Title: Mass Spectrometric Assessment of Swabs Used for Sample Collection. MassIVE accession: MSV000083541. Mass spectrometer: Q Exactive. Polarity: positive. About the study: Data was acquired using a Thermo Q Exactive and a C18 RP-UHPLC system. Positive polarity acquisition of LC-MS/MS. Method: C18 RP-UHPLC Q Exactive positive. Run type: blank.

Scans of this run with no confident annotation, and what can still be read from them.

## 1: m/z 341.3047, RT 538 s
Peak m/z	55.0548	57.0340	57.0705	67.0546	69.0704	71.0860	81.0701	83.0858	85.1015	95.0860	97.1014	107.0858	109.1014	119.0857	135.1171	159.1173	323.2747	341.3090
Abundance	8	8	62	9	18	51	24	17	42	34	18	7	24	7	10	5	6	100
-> Ranked ion formulas (unconfirmed): C21H41O3+ 0.90. Under C21H41O3+: main product ions: 71.0860 C5H11+, 57.0705 C4H9+.

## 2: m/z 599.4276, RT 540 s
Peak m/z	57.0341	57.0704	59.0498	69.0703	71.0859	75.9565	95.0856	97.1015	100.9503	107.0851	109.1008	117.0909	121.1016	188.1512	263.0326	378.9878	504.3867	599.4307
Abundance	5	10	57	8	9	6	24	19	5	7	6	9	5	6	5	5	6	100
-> By mass alone: 109.1008 C8H13+, 107.0851 C8H11+, 97.1015 C7H13+, 95.0856 C7H11+, 71.0859 C5H11+, 69.0703 C5H9+, 59.0498 C3H7O+, 57.0704 C4H9+. Ranked ion formulas (unconfirmed): C32H59N2O8+ 0.19.

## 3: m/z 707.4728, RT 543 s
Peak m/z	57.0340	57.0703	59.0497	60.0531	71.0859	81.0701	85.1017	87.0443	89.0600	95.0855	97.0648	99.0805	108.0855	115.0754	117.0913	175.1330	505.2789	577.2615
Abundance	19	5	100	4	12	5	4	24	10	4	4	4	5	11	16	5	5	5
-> Ranked ion formulas (unconfirmed): C40H67O10+ 0.53. The first would be C40H66O10 as [M+H]+. Under C40H67O10+: fragment formulas: 87.0443 C4H7O2+, 59.0497 C3H7O+.

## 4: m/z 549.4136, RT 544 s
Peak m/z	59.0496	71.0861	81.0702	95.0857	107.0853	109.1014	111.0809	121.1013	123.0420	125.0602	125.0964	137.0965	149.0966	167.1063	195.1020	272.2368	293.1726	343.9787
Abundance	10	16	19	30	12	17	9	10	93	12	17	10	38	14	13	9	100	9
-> By mass alone: 149.0966 C10H13O+, 137.0965 C9H13O+, 125.0602 C7H9O2+, 109.1014 C8H13+, 107.0853 C8H11+, 95.0857 C7H11+, 81.0702 C6H9+, 71.0861 C5H11+.

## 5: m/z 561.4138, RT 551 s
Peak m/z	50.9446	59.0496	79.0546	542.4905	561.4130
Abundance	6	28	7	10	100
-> Main product ions: 79.0546 C6H7+, 59.0496 C3H7O+. Best ion formula, uncertain: C34H57O6+.
Chance of each structure for C34H56O6 [M+H]+: CC(C1CCC1)C(O)C(O)C(C)C1CCC2C3CC4(OCCO4)C4CC5OC(C)(C)OC5CC4(C)C3CCC12C 15%; other 85%

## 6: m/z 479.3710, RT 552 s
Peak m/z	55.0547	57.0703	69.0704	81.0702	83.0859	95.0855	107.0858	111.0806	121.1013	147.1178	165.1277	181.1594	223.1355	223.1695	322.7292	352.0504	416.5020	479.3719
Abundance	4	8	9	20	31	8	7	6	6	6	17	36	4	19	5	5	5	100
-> By mass alone: 165.1277 C11H17O+, 147.1178 C11H15+, 107.0858 C8H11+, 95.0855 C7H11+, 83.0859 C6H11+, 81.0702 C6H9+, 69.0704 C5H9+, 57.0703 C4H9+. Ranked ion formulas (unconfirmed): C29H51O5+ 0.38; C27H52NaO5+ 0.09.

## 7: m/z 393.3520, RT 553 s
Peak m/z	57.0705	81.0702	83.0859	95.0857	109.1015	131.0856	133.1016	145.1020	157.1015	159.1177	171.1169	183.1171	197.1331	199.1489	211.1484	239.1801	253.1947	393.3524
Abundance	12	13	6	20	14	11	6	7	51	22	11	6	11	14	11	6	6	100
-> Best ion formula, uncertain: C29H45+. Another ion of the same compound would help confirm this.

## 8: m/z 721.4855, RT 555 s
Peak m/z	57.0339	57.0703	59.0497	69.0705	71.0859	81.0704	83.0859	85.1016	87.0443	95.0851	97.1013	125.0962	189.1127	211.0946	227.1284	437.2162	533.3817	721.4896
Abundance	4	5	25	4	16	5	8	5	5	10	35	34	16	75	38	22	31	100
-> Fragment formulas: 533.3817 C30H54NaO6+, 437.2162 C21H34NaO8+, 227.1284 C12H19O4+, 211.0946 C9H16NaO4+, 97.1013 C7H13+, 59.0497 C3H7O+. Best ion formula, uncertain: C39H70NaO10+.

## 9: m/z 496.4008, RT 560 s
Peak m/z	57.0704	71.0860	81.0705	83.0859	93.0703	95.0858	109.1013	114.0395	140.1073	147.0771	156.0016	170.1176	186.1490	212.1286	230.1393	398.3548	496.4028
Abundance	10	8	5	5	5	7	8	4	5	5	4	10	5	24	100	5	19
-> Ranked ion formulas (unconfirmed): C29H54NO5+ 0.74. Under C29H54NO5+: fragment formulas: 230.1393 C11H20NO4+, 212.1286 C11H18NO3+, 170.1176 C9H16NO2+, 109.1013 C8H13+, 71.0860 C5H11+, 57.0704 C4H9+.

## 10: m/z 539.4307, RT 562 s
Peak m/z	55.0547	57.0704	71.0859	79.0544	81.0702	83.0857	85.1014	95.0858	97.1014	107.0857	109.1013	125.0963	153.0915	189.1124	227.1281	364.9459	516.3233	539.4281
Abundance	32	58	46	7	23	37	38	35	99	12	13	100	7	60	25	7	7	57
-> By mass alone: 97.1014 C7H13+, 95.0858 C7H11+, 85.1014 C6H13+, 83.0857 C6H11+, 81.0702 C6H9+, 71.0859 C5H11+, 57.0704 C4H9+, 55.0547 C4H7+. Ranked ion formulas (unconfirmed): C32H59O6+ 0.88. The first would be C32H58O6 as [M+H]+.
